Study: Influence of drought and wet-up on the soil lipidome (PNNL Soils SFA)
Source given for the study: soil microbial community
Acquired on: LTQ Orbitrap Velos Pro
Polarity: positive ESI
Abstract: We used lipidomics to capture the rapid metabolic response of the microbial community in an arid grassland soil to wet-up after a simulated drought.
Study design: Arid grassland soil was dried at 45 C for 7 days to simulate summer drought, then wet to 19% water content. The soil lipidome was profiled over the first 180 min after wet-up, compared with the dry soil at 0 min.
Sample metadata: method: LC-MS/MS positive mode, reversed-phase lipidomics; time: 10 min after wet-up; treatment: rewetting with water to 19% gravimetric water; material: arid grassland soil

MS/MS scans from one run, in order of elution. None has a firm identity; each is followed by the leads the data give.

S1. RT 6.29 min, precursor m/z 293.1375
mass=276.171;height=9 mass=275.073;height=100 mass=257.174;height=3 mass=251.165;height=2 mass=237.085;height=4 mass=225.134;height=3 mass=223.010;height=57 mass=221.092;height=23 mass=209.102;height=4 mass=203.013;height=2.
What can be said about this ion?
The ion is C16H21O5+. This scan alone may not settle the call. Some main peaks are unassigned, so the spectrum may be mixed.

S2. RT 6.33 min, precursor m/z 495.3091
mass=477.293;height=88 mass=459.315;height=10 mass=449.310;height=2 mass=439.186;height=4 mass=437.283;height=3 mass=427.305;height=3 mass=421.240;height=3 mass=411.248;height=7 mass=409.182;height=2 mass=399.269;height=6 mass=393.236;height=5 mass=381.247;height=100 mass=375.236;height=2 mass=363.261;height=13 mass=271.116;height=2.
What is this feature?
Tentative composition C31H43O5+. This ion alone may not settle the call. Some main peaks are unassigned, so the spectrum may be mixed.

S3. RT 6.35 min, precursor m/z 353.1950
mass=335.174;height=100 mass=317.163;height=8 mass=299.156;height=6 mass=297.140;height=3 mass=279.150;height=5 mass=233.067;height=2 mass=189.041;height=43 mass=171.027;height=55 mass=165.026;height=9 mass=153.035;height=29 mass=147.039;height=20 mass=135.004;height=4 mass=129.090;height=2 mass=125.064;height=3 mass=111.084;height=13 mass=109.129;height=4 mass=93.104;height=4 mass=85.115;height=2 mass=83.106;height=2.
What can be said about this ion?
The ion is C19H29O6+. This scan alone may not settle the call. Some main peaks are unassigned, so the spectrum may be mixed.

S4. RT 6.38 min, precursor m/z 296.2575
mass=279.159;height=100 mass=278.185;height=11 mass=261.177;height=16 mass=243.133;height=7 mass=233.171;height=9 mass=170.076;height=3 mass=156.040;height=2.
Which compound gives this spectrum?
Tentative composition C18H34NO2+. Some main peaks are unassigned, so the spectrum may be mixed.

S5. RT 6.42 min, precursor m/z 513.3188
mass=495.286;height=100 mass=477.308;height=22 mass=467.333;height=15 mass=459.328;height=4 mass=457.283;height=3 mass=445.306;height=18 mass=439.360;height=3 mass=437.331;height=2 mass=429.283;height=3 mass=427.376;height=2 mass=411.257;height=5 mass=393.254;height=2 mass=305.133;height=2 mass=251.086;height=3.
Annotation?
The ion is C31H45O6+. This scan alone may not settle the call. Some main peaks are unassigned, so the spectrum may be mixed.

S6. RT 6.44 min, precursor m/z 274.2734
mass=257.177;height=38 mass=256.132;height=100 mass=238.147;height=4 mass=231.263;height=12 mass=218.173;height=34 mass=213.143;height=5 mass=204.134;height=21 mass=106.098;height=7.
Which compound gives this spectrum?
Tentative composition C16H36NO2+. Some main peaks are unassigned, so the spectrum may be mixed.

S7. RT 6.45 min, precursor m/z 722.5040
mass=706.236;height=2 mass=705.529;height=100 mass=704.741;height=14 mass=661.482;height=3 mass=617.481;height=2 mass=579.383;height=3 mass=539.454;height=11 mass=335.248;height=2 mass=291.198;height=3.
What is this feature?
The ion is C37H72NO12+. This scan alone may not settle the call. Some main peaks are unassigned, so the spectrum may be mixed.

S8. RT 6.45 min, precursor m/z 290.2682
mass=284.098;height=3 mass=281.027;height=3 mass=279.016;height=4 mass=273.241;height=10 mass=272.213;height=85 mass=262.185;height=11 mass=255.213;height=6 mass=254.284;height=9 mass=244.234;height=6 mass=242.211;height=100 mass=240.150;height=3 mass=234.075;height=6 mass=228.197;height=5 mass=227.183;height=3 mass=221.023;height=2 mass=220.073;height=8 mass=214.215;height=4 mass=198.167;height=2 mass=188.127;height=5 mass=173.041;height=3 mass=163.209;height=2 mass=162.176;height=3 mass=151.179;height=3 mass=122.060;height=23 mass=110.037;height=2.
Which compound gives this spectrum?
The ion is C16H36NO3+.

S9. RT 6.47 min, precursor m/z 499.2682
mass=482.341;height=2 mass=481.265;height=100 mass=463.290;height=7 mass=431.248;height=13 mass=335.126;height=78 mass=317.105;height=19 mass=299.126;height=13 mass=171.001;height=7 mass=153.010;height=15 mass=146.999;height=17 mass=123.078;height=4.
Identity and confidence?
Tentative composition C29H39O7+. This scan alone may not settle the call. Some main peaks are unassigned, so the spectrum may be mixed.

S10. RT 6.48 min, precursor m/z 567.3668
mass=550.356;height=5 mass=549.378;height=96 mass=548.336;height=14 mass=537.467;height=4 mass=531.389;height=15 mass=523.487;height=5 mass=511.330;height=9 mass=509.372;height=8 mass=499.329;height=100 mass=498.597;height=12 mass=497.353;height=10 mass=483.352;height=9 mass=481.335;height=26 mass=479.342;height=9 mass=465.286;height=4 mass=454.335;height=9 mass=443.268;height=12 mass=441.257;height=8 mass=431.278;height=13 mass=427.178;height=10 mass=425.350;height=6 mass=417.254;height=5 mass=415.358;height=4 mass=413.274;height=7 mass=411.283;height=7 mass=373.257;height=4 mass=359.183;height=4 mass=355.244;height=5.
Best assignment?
The ion is C35H51O6+. This scan alone may not settle the call. Some main peaks are unassigned, so the spectrum may be mixed.

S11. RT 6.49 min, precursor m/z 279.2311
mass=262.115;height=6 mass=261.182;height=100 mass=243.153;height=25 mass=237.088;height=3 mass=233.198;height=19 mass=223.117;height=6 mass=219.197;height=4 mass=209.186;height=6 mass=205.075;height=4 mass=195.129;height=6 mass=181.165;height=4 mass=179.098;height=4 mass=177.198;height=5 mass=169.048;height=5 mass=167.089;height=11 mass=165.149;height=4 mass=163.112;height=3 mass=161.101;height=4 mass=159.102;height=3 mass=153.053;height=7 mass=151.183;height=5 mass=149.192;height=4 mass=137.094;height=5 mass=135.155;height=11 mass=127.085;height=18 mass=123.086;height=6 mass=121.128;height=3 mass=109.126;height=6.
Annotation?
The ion is C18H31O2+. This scan alone may not settle the call. Some main peaks are unassigned, so the spectrum may be mixed.

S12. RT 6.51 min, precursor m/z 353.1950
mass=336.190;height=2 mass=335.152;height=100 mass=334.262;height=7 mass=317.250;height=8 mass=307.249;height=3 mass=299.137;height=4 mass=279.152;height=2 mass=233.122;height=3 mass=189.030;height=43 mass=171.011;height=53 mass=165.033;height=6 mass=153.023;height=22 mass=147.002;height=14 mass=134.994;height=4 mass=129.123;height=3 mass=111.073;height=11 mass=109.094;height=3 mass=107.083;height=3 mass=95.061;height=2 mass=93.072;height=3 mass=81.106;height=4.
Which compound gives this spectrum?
The ion is C19H29O6+. This scan alone may not settle the call. Some main peaks are unassigned, so the spectrum may be mixed.

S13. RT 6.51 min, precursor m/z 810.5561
mass=335.257;height=3 mass=291.231;height=70(C19H31O2+) mass=289.252;height=5(C20H33O+) mass=273.220;height=7(C19H29O+) mass=261.221;height=3 mass=247.205;height=70(C17H27O+) mass=245.190;height=2 mass=235.133;height=2 mass=211.132;height=3 mass=209.117;height=6(C12H17O3+) mass=199.132;height=3 mass=193.122;height=4(C12H17O2+) mass=191.106;height=5(C12H15O2+) mass=177.112;height=18(C8H17O4+) mass=175.096;height=7(C8H15O4+) mass=167.106;height=3 mass=165.091;height=18(C10H13O2+) mass=163.112;height=4(C11H15O+) mass=149.096;height=8(C10H13O+) mass=147.080;height=17(C10H11O+) mass=135.080;height=3 mass=133.086;height=100(C6H13O3+) mass=131.070;height=10(C6H11O3+) mass=121.064;height=16(C8H9O+) mass=117.091;height=4(C6H13O2+).
Which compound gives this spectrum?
Tentatively CCCCCCCCCc1ccc(OCCOCCOCCOCCOCCOCCOCCOCCOCCOCCOCCOCCOCCO)cc1 or a related isomer (C41H76O14, [M+NH4]+). Confidence 0.53.
Chance of each structure for C41H76O14 [M+NH4]+: CCCCCCCCCc1ccc(OCCOCCOCCOCCOCCOCCOCCOCCOCCOCCOCCOCCOCCO)cc1: 38% | CCC(C)CCC(CC)c1ccc(OCCOCCOCCOCCOCCOCCOCCOCCOCCOCCOCCOCCOCCO)cc1: 6% | CCCCCCC(C)(C)c1ccc(OCCOCCOCCOCCOCCOCCOCCOCCOCCOCCOCCOCCOCCO)cc1: 5% | CCCCCC(C)(CC)c1ccc(OCCOCCOCCOCCOCCOCCOCCOCCOCCOCCOCCOCCOCCO)cc1: 4% | none of these: 47%

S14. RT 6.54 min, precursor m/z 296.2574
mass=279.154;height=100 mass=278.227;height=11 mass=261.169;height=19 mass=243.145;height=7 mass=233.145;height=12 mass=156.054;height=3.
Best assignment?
Tentative composition C18H34NO2+. Some main peaks are unassigned, so the spectrum may be mixed.

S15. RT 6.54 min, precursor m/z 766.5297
mass=335.257;height=4 mass=317.247;height=2 mass=291.231;height=73(C19H31O2+) mass=289.252;height=5(C20H33O+) mass=273.221;height=6(C19H29O+) mass=261.221;height=3 mass=247.205;height=58(C17H27O+) mass=235.132;height=3 mass=221.138;height=2 mass=211.131;height=2 mass=209.117;height=6(C12H17O3+) mass=193.122;height=4(C12H17O2+) mass=191.106;height=6(C12H15O2+) mass=177.112;height=20(C8H17O4+) mass=175.096;height=6(C8H15O4+) mass=167.106;height=3 mass=165.091;height=17(C10H13O2+) mass=163.111;height=4(C11H15O+) mass=149.096;height=6(C10H13O+) mass=147.080;height=13(C10H11O+) mass=135.080;height=3 mass=133.086;height=100(C6H13O3+) mass=131.070;height=10(C6H11O3+) mass=121.065;height=14(C8H9O+) mass=117.091;height=3.
Annotation?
Tentatively CCCCCCCCCc1ccc(OCCOCCOCCOCCOCCOCCOCCOCCOCCOCCOCCOCCO)cc1 or a related isomer (C39H72O13, [M+NH4]+). Class: Phenol ethers. Confidence 0.53.
Chance of each structure for C39H72O13 [M+NH4]+: CCCCCCCCCc1ccc(OCCOCCOCCOCCOCCOCCOCCOCCOCCOCCOCCOCCO)cc1: 36% | CCC(C)CCC(CC)c1ccc(OCCOCCOCCOCCOCCOCCOCCOCCOCCOCCOCCOCCO)cc1: 4% | CCCCCCC(C)(C)c1ccc(OCCOCCOCCOCCOCCOCCOCCOCCOCCOCCOCCOCCO)cc1: 3% | none of these: 57%

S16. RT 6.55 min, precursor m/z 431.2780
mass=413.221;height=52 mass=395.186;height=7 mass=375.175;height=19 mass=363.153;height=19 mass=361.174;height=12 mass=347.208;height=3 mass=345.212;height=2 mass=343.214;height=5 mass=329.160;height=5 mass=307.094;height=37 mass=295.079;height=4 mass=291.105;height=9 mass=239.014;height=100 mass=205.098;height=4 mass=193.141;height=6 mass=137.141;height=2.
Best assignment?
Tentative composition C26H39O5+. This scan alone may not settle the call. Some main peaks are unassigned, so the spectrum may be mixed.

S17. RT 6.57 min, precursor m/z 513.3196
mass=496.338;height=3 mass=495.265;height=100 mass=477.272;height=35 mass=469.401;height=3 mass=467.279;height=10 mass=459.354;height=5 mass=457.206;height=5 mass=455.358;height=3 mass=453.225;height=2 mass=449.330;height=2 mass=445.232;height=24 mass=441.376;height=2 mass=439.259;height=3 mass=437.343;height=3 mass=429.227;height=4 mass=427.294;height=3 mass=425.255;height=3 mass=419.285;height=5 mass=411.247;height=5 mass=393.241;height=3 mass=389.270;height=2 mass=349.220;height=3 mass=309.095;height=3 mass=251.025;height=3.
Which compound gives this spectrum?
The ion is C31H45O6+. This scan alone may not settle the call. Some main peaks are unassigned, so the spectrum may be mixed.

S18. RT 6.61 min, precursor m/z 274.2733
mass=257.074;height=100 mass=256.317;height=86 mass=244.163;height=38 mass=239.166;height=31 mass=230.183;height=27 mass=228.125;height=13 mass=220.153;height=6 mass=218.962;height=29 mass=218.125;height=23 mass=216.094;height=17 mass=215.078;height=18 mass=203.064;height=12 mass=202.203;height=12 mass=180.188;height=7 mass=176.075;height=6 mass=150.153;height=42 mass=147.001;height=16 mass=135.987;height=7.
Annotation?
Tentative composition C16H36NO2+. Some main peaks are unassigned, so the spectrum may be mixed.

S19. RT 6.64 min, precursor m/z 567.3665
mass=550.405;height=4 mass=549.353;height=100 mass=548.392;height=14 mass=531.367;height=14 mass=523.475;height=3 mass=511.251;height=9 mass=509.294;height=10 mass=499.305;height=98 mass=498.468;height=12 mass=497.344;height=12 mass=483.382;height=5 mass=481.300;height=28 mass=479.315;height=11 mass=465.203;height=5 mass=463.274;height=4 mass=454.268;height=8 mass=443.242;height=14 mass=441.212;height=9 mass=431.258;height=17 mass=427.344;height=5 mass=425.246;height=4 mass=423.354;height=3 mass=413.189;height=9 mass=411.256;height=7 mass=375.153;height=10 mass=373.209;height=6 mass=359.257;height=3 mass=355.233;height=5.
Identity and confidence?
Tentative composition C35H51O6+.
